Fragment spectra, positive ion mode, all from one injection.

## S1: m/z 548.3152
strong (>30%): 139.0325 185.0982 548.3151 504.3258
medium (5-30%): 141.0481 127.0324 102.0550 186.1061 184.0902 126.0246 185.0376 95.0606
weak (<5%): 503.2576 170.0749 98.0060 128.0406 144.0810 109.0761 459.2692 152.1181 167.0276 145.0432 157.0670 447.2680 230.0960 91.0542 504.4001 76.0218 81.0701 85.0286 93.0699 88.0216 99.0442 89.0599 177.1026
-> Best ion formula, uncertain: C29H46N3O5S+. Estimated probability 0.59. RT 477 s.
Peak assignments: 95.0606 = C5H7N2+ | 102.0550 = C4H8NO2+ | 127.0324 = C5H7N2S+ | 139.0325 = C6H7N2S+ | 141.0481 = C6H9N2S+ | 170.0749 = C7H12N3S+ | 184.0902 = C8H14N3S+ | 185.0376 = C7H9N2O2S+ | 186.1061 = C8H16N3S+ | 503.2576 = C27H39N2O5S+ loss of C2H7N | 504.3258 = C28H46N3O3S+ loss of CO2 | 548.3151 = C29H46N3O5S+ (precursor)

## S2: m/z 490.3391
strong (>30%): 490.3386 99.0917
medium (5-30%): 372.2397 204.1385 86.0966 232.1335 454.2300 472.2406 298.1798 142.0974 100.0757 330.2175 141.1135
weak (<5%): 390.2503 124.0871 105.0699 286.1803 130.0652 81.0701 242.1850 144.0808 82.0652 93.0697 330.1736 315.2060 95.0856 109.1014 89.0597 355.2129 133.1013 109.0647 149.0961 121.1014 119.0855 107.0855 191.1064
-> Likely formula C26H43N5O4 ([M+H]+, ion C26H44N5O4+). Estimated probability 0.81. RT 464 s.
Peak assignments: 81.0701 = C6H9+ | 86.0966 = C5H12N+ | 99.0917 = C5H11N2+ | 100.0757 = C5H10NO+ | 105.0699 = C8H9+ | 124.0871 = C6H10N3+ | 130.0652 = C9H8N+ | 141.1135 = C6H13N4+ | 142.0974 = C6H12N3O+ | 204.1385 = C13H18NO+ | 232.1335 = C14H18NO2+ | 286.1803 = C18H24NO2+ | 298.1798 = C19H24NO2+ | 330.2175 = C19H28N3O2+ | 372.2397 = C20H30N5O2+ | 390.2503 = C20H32N5O3+ | 490.3386 = C26H44N5O4+ (precursor)

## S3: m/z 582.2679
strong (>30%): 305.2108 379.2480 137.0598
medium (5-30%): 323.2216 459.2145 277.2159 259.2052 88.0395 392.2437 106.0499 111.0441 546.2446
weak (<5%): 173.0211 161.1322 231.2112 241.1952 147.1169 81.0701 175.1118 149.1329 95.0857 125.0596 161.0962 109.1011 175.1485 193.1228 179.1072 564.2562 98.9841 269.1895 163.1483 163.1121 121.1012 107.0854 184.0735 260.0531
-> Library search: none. Ranked ion formulas (unconfirmed): C25H45NO12P+ (score 0.73, explains 100%); C30H41NNaO9+ (score 0.19, explains 100%). The first would be C25H44NO12P as [M+H]+. Assuming C25H45NO12P+: assigned ions: 546.2446 C25H41NO10P+, 459.2145 C22H36O8P+, 392.2437 C22H34NO5+, 379.2480 C22H35O5+, 323.2216 C19H31O4+, 305.2108 C19H29O3+, 277.2159 C18H29O2+, 259.2052 C18H27O+, 241.1952 C18H25+, 231.2112 C17H27+, 173.0211 C3H10O6P+, 161.1322 C12H17+, 137.0598 C8H9O2+, 111.0441 C6H7O2+, 106.0499 C3H8NO3+, 88.0395 C3H6NO2+. RT 455 s.

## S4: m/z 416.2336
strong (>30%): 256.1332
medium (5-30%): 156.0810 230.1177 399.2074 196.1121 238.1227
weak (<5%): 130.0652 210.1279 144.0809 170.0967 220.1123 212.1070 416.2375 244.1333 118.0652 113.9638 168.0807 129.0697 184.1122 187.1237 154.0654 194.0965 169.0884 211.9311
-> Likely formula C26H29N3O2 ([M+H]+, ion C26H30N3O2+). Estimated probability 0.83. RT 460 s.
Peak assignments: 130.0652 = C9H8N+ | 156.0810 = C11H10N+ | 196.1121 = C14H14N+ | 230.1177 = C14H16NO2+ | 238.1227 = C16H16NO+ | 256.1332 = C16H18NO2+ | 399.2074 = C26H27N2O2+ loss of NH3 | 416.2375 = C26H30N3O2+ (precursor)

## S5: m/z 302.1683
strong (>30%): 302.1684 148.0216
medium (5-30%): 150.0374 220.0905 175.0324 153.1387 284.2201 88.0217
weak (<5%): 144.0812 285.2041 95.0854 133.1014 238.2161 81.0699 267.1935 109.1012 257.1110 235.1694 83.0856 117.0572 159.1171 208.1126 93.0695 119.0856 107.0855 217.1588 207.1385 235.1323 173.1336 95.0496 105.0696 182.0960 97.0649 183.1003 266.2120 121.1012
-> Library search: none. Ranked ion formulas (unconfirmed): C17H24N3S+ (score 0.43, explains 80%). Small ions: 144.0812 C10H10N+, 133.1014 C10H13+, 109.1012 C8H13+, 95.0854 C7H11+, 81.0699 C6H9+. RT 461 s.

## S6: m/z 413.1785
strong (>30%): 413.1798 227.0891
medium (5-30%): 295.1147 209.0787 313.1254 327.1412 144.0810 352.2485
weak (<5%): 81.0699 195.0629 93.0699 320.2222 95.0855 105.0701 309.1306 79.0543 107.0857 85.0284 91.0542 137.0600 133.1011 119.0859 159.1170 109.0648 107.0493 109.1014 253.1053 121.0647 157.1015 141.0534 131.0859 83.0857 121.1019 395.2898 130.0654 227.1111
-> Likely formula C18H30O9 ([M+Na]+, ion C18H30NaO9+). Estimated probability 0.89. RT 455 s.
Peak assignments: 79.0543 = C6H7+ | 81.0699 = C6H9+ | 83.0857 = C6H11+ | 85.0284 = C4H5O2+ | 91.0542 = C7H7+ | 93.0699 = C7H9+ | 95.0855 = C7H11+ | 105.0701 = C8H9+ | 107.0493 = C7H7O+ | 107.0857 = C8H11+ | 109.0648 = C7H9O+ | 109.1014 = C8H13+ | 119.0859 = C9H11+ | 121.0647 = C8H9O+ | 121.1019 = C9H13+ | 131.0859 = C10H11+ | 133.1011 = C10H13+ | 137.0600 = C8H9O2+ | 157.1015 = C12H13+ | 159.1170 = C12H15+ | 195.0629 = C8H12NaO4+ | 209.0787 = C9H14NaO4+ | 227.0891 = C9H16NaO5+ | 253.1053 = C11H18NaO5+ | 295.1147 = C13H20NaO6+ | 309.1306 = C14H22NaO6+ | 313.1254 = C13H22NaO7+ | 327.1412 = C14H24NaO7+ loss of C4H6O2 | 413.1798 = C18H30NaO9+ (precursor)

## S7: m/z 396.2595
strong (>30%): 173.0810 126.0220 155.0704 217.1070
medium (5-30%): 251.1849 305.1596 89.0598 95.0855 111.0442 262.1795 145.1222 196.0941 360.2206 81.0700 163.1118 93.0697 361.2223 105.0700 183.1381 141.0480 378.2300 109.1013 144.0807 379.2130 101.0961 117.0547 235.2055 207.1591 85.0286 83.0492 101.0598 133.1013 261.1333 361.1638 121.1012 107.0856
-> Best ion formula, uncertain: C18H38NO8+. Estimated probability 0.59. RT 457 s.
Peak assignments: 81.0700 = C6H9+ | 83.0492 = C5H7O+ | 85.0286 = C4H5O2+ | 89.0598 = C4H9O2+ | 93.0697 = C7H9+ | 95.0855 = C7H11+ | 101.0598 = C5H9O2+ | 101.0961 = C6H13O+ | 105.0700 = C8H9+ | 107.0856 = C8H11+ | 109.1013 = C8H13+ | 111.0442 = C6H7O2+ | 117.0547 = C5H9O3+ | 121.1012 = C9H13+ | 133.1013 = C10H13+ | 144.0807 = C10H10N+ | 145.1222 = C8H17O2+ | 155.0704 = C8H11O3+ | 163.1118 = C11H15O+ | 173.0810 = C8H13O4+ | 183.1381 = C11H19O2+ | 207.1591 = C10H23O4+ | 217.1070 = C10H17O5+ | 235.2055 = C16H27O+ | 251.1849 = C12H27O5+ | 262.1795 = C16H24NO2+ | 361.2223 = C18H33O7+ loss of H2O + NH3

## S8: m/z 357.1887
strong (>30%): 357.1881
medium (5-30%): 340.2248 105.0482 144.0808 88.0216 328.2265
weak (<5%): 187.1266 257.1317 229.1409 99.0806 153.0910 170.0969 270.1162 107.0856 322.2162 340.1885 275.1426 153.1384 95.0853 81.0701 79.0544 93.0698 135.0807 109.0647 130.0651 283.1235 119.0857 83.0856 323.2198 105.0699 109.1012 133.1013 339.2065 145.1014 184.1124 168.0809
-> Best ion formula, uncertain: C16H30NaO7+. Another ion of the same compound would help confirm this. RT 454 s.

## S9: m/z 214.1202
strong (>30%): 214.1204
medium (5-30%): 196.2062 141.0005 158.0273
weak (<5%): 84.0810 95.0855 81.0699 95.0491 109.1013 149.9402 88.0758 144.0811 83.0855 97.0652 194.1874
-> Composition C12H17NNaO+; not identified further. Another ion of the same compound would help confirm this. RT 469 s.

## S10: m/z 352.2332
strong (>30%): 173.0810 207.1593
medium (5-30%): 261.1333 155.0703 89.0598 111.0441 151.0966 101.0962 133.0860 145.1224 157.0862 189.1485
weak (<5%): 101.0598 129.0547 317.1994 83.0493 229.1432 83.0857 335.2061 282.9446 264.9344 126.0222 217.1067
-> [M+NH4]+ of C16H30O7; best candidate, uncertain: 6-[2-[2-(2-butoxyethoxy)ethoxy]ethoxy]-6-oxohexanoic acid, CCCCOCCOCCOCCOC(=O)CCCCC(=O)O. Estimated probability 0.56. RT 454 s.
Peak assignments: 89.0598 = C4H9O2+ | 101.0962 = C6H13O+ | 111.0441 = C6H7O2+ | 133.0860 = C6H13O3+ | 145.1224 = C8H17O2+ | 151.0966 = C6H15O4+ | 155.0703 = C8H11O3+ | 157.0862 = C8H13O3+ | 173.0810 = C8H13O4+ | 189.1485 = C10H21O3+ | 207.1593 = C10H23O4+
Chance of each structure for C16H30O7 [M+NH4]+: 6-[2-[2-(2-butoxyethoxy)ethoxy]ethoxy]-6-oxohexanoic acid, CCCCOCCOCCOCCOC(=O)CCCCC(=O)O: 0.56 | none of these: 0.44

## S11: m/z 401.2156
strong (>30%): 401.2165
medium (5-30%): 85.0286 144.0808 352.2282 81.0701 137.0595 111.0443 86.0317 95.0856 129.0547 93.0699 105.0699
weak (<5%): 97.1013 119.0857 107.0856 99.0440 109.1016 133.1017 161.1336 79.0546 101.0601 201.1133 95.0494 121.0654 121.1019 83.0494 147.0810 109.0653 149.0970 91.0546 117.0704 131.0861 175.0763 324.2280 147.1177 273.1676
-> [M+H]+ of C20H32O8; best candidate, uncertain: (AA-BD)2 cylic, O=C1CCCCC(=O)OCCCCOC(=O)CCCCC(=O)OCCCCO1. A better scan would help confirm this. Estimated probability 0.68. RT 456 s.
Peak assignments: 79.0546 = C6H7+ | 81.0701 = C6H9+ | 83.0494 = C5H7O+ | 85.0286 = C4H5O2+ | 91.0546 = C7H7+ | 93.0699 = C7H9+ | 95.0494 = C6H7O+ | 95.0856 = C7H11+ | 97.1013 = C7H13+ | 99.0440 = C5H7O2+ | 101.0601 = C5H9O2+ | 105.0699 = C8H9+ | 107.0856 = C8H11+ | 109.0653 = C7H9O+ | 109.1016 = C8H13+ | 111.0443 = C6H7O2+ | 117.0704 = C9H9+ | 119.0857 = C9H11+ | 121.0654 = C8H9O+ | 121.1019 = C9H13+ | 129.0547 = C6H9O3+ | 131.0861 = C10H11+ | 133.1017 = C10H13+ | 137.0595 = C8H9O2+ | 147.0810 = C10H11O+ | 147.1177 = C11H15+ | 149.0970 = C10H13O+ | 161.1336 = C12H17+ | 175.0763 = C11H11O2+ | 201.1133 = C10H17O4+ | 401.2165 = C20H33O8+ (precursor)
Chance of each structure for C20H32O8 [M+H]+: (AA-BD)2 cylic, O=C1CCCCC(=O)OCCCCOC(=O)CCCCC(=O)OCCCCO1: 0.68 | none of these: 0.32

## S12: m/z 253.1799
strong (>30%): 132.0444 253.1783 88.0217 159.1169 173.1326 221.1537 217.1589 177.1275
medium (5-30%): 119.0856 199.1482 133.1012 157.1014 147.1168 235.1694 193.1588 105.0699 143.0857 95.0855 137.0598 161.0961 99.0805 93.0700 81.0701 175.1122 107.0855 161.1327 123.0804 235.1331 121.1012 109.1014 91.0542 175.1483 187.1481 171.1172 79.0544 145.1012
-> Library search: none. No confident formula. Losses from the precursor: H2O to 235.1694, CH4O to 221.1537, 2 H2O to 217.1589, 3 H2O to 199.1482. Small ions: 161.1327 C12H17+, 147.1168 C11H15+, 133.1012 C10H13+, 123.0804 C8H11O+, 121.1012 C9H13+, 119.0856 C9H11+, 109.1014 C8H13+, 107.0855 C8H11+, 105.0699 C8H9+, 99.0805 C6H11O+, 95.0855 C7H11+, 93.0700 C7H9+, 91.0542 C7H7+, 81.0701 C6H9+, 79.0544 C6H7+. RT 458 s.

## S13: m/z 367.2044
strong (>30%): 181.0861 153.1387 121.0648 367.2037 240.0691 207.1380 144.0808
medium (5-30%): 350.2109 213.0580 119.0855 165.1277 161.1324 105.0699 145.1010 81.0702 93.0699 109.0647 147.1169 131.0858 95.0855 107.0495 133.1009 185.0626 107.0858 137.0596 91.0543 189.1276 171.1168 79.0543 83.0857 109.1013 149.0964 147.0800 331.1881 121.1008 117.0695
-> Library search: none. Ranked ion formulas (unconfirmed): C19H31N2O3S+ (score 0.20, explains 95%). Small ions: 171.1168 C13H15+, 165.1277 C11H17O+, 161.1324 C12H17+, 153.1387 C9H17N2+, 149.0964 C10H13O+, 147.1169 C11H15+, 145.1010 C11H13+, 144.0808 C10H10N+, 133.1009 C10H13+, 131.0858 C10H11+, 121.1008 C9H13+, 121.0648 C8H9O+, 119.0855 C9H11+, 117.0695 C9H9+, 109.1013 C8H13+, 109.0647 C7H9O+, 107.0858 C8H11+, 107.0495 C7H7O+, 105.0699 C8H9+, 95.0855 C7H11+, 93.0699 C7H9+, 91.0543 C7H7+, 83.0857 C6H11+, 81.0702 C6H9+, 79.0543 C6H7+. RT 460 s.

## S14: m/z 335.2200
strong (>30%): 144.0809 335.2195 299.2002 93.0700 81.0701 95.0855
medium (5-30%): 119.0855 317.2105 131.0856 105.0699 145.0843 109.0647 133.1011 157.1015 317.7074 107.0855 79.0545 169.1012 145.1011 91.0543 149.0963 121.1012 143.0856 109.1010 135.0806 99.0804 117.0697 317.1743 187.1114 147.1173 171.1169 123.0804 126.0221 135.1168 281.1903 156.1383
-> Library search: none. No confident formula. Losses from the precursor: H2O to 317.2105. Small ions: 171.1169 C13H15+, 157.1015 C12H13+, 156.1383 C9H18NO+, 149.0963 C10H13O+, 145.1011 C11H13+, 144.0809 C10H10N+, 143.0856 C11H11+, 135.1168 C10H15+, 135.0806 C9H11O+, 133.1011 C10H13+, 131.0856 C10H11+, 123.0804 C8H11O+, 121.1012 C9H13+, 119.0855 C9H11+, 117.0697 C9H9+, 109.1010 C8H13+, 107.0855 C8H11+, 105.0699 C8H9+, 99.0804 C6H11O+, 95.0855 C7H11+, 93.0700 C7H9+, 91.0543 C7H7+, 81.0701 C6H9+, 79.0545 C6H7+. Commonly read as 91.0543 (benzyl or tropylium), though other structures fit. RT 461 s.

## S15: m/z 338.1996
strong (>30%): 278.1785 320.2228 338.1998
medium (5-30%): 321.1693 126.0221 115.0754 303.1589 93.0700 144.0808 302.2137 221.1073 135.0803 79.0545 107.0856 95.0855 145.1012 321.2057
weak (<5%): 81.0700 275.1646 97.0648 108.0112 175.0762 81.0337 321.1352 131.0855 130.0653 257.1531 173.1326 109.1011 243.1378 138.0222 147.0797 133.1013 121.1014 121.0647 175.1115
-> Likely formula C15H31NO5S ([M+H]+, ion C15H32NO5S+). A better scan would help confirm this. Estimated probability 0.74. RT 473 s.
Peak assignments: 79.0545 = C6H7+ | 81.0337 = C5H5O+ | 81.0700 = C6H9+ | 93.0700 = C7H9+ | 95.0855 = C7H11+ | 97.0648 = C6H9O+ | 107.0856 = C8H11+ | 108.0112 = C2H6NO2S+ | 115.0754 = C6H11O2+ | 126.0221 = C2H8NO3S+ | 135.0803 = C9H11O+ | 144.0808 = C10H10N+ | 145.1012 = C11H13+ | 175.0762 = C11H11O2+ | 278.1785 = C13H28NO3S+ loss of C2H4O2 | 338.1998 = C15H32NO5S+ (precursor)

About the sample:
Source given for the study: environmental samples
Instrument: Q Exactive
This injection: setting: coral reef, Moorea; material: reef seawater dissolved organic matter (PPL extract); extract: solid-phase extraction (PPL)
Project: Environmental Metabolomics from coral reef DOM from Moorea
